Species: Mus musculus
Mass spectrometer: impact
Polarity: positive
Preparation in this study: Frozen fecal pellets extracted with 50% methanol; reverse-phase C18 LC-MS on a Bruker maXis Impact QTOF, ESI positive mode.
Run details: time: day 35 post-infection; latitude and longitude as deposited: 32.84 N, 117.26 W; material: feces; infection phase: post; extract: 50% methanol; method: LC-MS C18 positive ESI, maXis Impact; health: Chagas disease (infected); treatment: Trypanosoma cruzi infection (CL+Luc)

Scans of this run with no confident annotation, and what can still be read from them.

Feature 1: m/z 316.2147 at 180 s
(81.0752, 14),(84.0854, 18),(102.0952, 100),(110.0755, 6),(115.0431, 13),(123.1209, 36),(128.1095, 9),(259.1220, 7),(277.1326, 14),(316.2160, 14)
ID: Ion formula C16H30NO5+; adduct and structure open. This scan alone may not settle the call. Much of the strong signal is not assigned to this ion.

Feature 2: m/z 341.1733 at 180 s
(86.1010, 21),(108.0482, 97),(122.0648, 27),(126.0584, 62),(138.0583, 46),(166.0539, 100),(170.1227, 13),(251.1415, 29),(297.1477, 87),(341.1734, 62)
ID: Likely metal adduct ion. (p = 0.56)

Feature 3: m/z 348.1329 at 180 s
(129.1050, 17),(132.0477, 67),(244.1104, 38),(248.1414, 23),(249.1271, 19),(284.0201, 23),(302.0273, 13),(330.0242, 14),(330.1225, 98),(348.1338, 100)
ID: Losses from the precursor: H2O to 330.1225. Formula: undetermined. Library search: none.
